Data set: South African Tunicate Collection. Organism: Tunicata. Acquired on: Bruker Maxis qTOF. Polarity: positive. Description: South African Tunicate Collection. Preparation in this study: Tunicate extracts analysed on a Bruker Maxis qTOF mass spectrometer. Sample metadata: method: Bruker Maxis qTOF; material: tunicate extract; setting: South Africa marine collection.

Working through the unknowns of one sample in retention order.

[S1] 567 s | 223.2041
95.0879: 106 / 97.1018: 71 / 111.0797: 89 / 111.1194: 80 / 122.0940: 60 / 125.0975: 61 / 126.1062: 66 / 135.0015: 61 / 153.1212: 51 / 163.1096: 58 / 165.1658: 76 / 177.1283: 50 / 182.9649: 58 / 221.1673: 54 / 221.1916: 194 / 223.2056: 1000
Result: Ion formula C15H27O+; adduct and structure open. A better scan would help confirm this.

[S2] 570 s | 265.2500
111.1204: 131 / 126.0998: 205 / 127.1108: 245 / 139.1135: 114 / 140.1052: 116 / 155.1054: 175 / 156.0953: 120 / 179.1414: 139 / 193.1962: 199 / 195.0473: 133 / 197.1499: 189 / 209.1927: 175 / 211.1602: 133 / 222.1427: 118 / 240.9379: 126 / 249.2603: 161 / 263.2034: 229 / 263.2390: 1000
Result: Best ion formula, uncertain: C18H33O+. A better scan would help confirm this.

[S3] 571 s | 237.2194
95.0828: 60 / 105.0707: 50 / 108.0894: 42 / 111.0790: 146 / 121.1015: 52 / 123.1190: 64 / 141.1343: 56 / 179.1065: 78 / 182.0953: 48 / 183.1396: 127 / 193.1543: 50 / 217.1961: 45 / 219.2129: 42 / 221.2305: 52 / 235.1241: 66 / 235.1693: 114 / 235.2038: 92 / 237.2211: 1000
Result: Best ion formula, uncertain: C16H29O+. A better scan would help confirm this.

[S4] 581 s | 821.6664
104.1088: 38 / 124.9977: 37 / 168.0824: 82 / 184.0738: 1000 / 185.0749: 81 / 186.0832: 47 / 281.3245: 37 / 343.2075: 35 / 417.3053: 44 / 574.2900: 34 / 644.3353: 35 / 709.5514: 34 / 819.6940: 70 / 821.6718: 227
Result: Best ion formula, uncertain: C45H94N2O8P+.
Fragment ions: 168.0824 = C12H10N+; 184.0738 = C5H15NO4P+; 821.6718 = precursor

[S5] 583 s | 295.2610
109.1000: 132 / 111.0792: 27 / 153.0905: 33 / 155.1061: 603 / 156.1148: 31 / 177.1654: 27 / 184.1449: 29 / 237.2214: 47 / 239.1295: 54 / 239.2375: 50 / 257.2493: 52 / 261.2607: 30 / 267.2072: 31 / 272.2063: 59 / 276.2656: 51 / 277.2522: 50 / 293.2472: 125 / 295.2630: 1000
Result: Best ion formula, uncertain: C19H35O2+. A better scan would help confirm this.
Fragment ions: 153.0905 = C9H13O2+ loss of C10H22; 155.1061 = C9H15O2+ loss of C10H20; 177.1654 = C13H21+ loss of C6H14O2; 237.2214 = C16H29O+ loss of C3H6O; 239.2375 = C16H31O+ loss of C3H4O; 257.2493 = C16H33O2+ loss of C3H2; 277.2522 = C19H33O+ loss of H2O; 295.2630 = precursor

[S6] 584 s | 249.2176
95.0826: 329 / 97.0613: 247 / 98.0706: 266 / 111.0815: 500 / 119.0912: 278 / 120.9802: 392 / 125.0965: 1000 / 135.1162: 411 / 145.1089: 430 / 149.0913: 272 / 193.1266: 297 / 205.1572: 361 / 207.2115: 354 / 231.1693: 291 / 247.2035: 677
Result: Low-mass fragments fit 149.0913 C5H13N2O3+. Tentative formulas, best first: C12H29N2O3+ (score 0.09, explains 46%). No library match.

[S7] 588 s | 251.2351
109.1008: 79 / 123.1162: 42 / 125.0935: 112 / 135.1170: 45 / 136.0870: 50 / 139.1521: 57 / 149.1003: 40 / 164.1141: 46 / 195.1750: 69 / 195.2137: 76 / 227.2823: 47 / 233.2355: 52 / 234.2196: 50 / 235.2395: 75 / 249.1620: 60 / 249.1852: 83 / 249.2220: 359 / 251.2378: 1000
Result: Ion formula C17H31O+; adduct and structure open. A better scan would help confirm this.

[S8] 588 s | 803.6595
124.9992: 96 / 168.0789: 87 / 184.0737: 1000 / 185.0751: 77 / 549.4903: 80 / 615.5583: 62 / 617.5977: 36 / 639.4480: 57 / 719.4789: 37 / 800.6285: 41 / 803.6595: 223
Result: Best ion formula, uncertain: C45H92N2O7P+.
Fragment ions: 168.0789 = C5H15NO3P+; 184.0737 = C5H15NO4P+; 549.4903 = C35H65O4+; 803.6595 = precursor

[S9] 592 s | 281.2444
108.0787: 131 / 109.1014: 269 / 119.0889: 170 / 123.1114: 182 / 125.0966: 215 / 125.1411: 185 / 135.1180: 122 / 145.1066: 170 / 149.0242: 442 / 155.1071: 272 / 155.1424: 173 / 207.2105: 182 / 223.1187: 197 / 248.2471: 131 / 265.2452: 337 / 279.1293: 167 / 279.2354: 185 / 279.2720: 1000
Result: No formula scored well. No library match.

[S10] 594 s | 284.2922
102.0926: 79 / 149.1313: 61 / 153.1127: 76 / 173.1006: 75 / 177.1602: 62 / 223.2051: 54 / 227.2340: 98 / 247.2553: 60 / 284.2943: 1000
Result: Best ion formula, uncertain: C18H38NO+. A better scan would help confirm this.

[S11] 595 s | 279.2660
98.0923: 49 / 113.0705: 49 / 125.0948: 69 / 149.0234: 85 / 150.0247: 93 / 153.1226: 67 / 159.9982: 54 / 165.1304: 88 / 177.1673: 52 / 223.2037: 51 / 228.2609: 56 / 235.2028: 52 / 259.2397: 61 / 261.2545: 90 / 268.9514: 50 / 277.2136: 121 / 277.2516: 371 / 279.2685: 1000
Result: Best ion formula, uncertain: C19H35O+. A better scan would help confirm this.

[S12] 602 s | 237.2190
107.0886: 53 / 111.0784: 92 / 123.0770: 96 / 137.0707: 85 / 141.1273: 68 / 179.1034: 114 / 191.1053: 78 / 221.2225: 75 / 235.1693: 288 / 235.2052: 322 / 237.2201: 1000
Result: Best ion formula, uncertain: C16H29O+. A better scan would help confirm this.

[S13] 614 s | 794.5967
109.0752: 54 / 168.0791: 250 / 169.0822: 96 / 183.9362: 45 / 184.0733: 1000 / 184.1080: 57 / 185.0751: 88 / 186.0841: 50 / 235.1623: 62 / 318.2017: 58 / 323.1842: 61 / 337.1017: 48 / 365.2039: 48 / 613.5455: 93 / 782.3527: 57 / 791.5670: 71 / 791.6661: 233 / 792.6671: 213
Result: A weak lead: PC O-38:6, C46H82NO7P, [M+H]+. The selected precursor is its M+2 isotope peak.

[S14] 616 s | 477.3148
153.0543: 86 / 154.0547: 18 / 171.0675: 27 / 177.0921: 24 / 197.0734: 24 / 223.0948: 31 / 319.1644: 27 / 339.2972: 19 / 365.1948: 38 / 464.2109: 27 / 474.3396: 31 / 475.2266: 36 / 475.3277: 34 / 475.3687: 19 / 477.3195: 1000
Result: Best ion formula, uncertain: C26H46NaO6+. A better scan would help confirm this.

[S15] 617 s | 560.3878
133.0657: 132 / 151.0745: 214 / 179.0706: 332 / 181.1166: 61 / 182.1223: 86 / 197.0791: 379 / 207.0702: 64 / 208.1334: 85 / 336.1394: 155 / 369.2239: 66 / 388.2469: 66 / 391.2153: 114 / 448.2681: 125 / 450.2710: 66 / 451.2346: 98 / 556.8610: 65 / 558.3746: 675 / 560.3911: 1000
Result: Best ion formula, uncertain: C31H55NNaO6+.
Fragment ions: 133.0657 = C9H9O+; 179.0706 = C10H11O3+; 197.0791 = C8H14NaO4+; 208.1334 = C12H18NO2+; 369.2239 = C18H34NaO6+ loss of C13H21N; 388.2469 = C21H35NNaO4+ loss of C10H20O2; 448.2681 = C23H39NNaO6+ loss of C8H16; 560.3911 = precursor
